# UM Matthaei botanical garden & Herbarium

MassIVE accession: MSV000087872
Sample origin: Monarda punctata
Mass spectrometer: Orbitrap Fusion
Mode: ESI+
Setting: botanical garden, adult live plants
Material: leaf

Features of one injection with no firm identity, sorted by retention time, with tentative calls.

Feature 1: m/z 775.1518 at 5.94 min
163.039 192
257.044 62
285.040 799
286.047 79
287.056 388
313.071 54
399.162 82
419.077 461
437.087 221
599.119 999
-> Tentative composition C38H31O18+.
Peaks: m/z 163.039 C9H7O3+; m/z 257.044 C14H9O5+; m/z 285.040 C15H9O6+; m/z 287.056 C15H11O6+; m/z 313.071 C17H13O6+; m/z 419.077 C23H15O8+; m/z 437.087 C23H17O9+; m/z 599.119 C32H23O12+

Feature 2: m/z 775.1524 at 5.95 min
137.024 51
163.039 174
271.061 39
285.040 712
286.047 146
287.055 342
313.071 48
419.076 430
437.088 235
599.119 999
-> Tentative composition C38H31O18+.
Peaks: m/z 137.024 C7H5O3+; m/z 163.039 C9H7O3+; m/z 285.040 C15H9O6+; m/z 286.047 C15H10O6+•; m/z 287.055 C15H11O6+; m/z 313.071 C17H13O6+; m/z 419.076 C23H15O8+; m/z 437.088 C23H17O9+; m/z 599.119 C32H23O12+

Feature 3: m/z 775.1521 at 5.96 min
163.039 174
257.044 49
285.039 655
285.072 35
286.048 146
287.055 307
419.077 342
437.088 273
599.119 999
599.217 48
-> Tentative composition C38H31O18+.
Peaks: m/z 163.039 C9H7O3+; m/z 285.039 C15H9O6+; m/z 286.048 C15H10O6+•; m/z 287.055 C15H11O6+; m/z 419.077 C23H15O8+; m/z 437.088 C23H17O9+; m/z 599.119 C32H23O12+

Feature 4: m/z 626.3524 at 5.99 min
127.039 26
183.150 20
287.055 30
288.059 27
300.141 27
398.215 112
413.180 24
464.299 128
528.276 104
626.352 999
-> Ion C30H53NNaO11+, likely [M+Na]+ of C30H53NO11; structure open. A better scan would help confirm this.
Peaks: m/z 127.039 C6H7O3+; m/z 287.055 C15H11O6+; m/z 300.141 C12H23NNaO6+; m/z 398.215 C18H33NNaO7+; m/z 464.299 C24H43NNaO6+; m/z 626.352 precursor

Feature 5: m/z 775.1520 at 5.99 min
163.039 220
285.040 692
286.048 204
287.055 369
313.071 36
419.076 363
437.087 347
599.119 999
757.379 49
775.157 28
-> Tentative composition C38H31O18+.
Peaks: m/z 163.039 C9H7O3+; m/z 285.040 C15H9O6+; m/z 286.048 C15H10O6+•; m/z 287.055 C15H11O6+; m/z 419.076 C23H15O8+; m/z 437.087 C23H17O9+; m/z 599.119 C32H23O12+; m/z 775.157 precursor

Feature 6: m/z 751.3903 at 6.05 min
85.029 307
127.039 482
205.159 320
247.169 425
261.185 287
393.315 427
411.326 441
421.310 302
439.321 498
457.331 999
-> Likely CC1(C)CCC2(C(=O)O)CCC3(C)C(=CCC4C5(C)CC(O)C(O)C(C)(C(=O)OC6OC(COC(=O)CC(=O)O)C(O)C(O)C6O)C5CCC43C)C2C1 or a close isomer (C39H58O14, [M+H]+).
Chance of each structure for C39H58O14 [M+H]+: CC1(C)CCC2(C(=O)O)CCC3(C)C(=CCC4C5(C)CC(O)C(O)C(C)(C(=O)OC6OC(COC(=O)CC(=O)O)C(O)C(O)C6O)C5CCC43C)C2C1 (41%); not listed (59%)
Peaks: m/z 85.029 C4H5O2+; m/z 127.039 C6H7O3+; m/z 205.159 C14H21O+; m/z 247.169 C16H23O2+; m/z 261.185 C17H25O2+; m/z 393.315 C28H41O+; m/z 411.326 C28H43O2+; m/z 421.310 C29H41O2+; m/z 439.321 C29H43O3+; m/z 457.331 C29H45O4+

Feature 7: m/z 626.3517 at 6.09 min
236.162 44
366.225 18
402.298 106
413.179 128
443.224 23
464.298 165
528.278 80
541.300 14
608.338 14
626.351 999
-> Ion C30H53NNaO11+, likely [M+Na]+ of C30H53NO11; structure open.
Peaks: m/z 236.162 C12H23NNaO2+; m/z 366.225 C18H33NNaO5+; m/z 402.298 C23H41NNaO3+; m/z 413.179 C18H30NaO9+; m/z 443.224 C20H36NaO9+; m/z 464.298 C24H43NNaO6+; m/z 528.278 C24H43NNaO10+ loss of C6H10O; m/z 626.351 precursor

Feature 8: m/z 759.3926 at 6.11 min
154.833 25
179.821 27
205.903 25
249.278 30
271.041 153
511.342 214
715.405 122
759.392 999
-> Tentative composition C39H60NaO13+. A better scan would help confirm this.
Peaks: m/z 715.405 C38H60NaO11+ loss of CO2; m/z 759.392 precursor
